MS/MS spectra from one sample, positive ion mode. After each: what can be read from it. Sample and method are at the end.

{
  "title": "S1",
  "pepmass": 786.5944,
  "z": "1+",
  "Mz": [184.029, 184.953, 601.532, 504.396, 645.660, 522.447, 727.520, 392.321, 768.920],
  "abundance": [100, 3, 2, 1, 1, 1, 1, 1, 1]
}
Tentative composition C44H85NO8P+. (p = 0.80). tR 68.5 min.

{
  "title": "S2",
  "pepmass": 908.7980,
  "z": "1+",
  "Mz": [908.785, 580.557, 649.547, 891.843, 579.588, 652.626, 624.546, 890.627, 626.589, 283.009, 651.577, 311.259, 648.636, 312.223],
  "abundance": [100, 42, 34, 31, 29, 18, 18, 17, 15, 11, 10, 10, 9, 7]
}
Tentative composition C59H106NO5+. A better scan would help confirm this. tR 68.4 min.

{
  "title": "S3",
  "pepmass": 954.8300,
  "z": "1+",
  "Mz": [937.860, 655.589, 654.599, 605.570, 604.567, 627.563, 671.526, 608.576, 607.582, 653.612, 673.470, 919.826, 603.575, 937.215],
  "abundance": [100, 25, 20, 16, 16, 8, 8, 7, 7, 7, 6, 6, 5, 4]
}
Tentative composition C61H110NO6+. The selected precursor is its M+2 isotope peak. tR 68.4 min.

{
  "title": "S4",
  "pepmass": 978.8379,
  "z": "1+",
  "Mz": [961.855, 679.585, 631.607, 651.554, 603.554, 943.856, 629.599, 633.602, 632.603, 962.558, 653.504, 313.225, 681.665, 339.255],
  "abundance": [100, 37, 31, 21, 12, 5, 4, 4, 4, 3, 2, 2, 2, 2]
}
Tentative composition C63H112NO6+. A better scan would help confirm this. tR 68.5 min.

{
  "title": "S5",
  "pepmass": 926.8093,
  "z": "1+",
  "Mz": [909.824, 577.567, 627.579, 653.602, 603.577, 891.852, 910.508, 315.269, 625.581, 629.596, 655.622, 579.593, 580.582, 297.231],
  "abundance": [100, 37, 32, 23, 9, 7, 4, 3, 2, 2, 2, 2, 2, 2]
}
Tentative composition C59H108NO6+. A better scan would help confirm this. Some main peaks are unassigned, so the spectrum may be mixed. tR 68.2 min.

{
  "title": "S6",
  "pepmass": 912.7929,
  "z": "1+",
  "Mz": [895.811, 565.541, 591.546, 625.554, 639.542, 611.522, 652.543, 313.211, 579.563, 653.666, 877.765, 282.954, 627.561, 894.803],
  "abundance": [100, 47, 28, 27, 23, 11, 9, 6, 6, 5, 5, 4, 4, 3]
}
Composition C58H106NO6+; not identified further. A better scan would help confirm this. tR 68.4 min.

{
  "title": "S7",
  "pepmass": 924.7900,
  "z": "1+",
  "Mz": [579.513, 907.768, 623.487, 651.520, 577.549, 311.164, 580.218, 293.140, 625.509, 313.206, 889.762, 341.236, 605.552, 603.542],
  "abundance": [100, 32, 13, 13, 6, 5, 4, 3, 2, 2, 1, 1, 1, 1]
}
Tentative composition C59H106NO6+. A better scan would help confirm this. tR 68.3 min.

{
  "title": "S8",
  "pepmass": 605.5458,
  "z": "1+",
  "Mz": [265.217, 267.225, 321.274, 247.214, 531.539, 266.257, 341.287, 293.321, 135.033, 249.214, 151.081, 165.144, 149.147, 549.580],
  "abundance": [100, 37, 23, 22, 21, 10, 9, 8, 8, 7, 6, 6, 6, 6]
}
Composition C39H73O4+; not identified further. A better scan would help confirm this. tR 68.3 min.

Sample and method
Sample origin: Homo sapiens
Instrument: LTQ Orbitrap Velos
Preparation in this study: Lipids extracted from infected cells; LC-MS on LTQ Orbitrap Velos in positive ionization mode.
Treatment: icSARS-CoV delta ORF6 mutant infection
Strain: 2B4
Time: 0 h post-infection
Material: cells
Method: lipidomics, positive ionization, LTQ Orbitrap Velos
Dose: MOI 5
Study: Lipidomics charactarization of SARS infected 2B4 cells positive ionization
Tags: proteomics
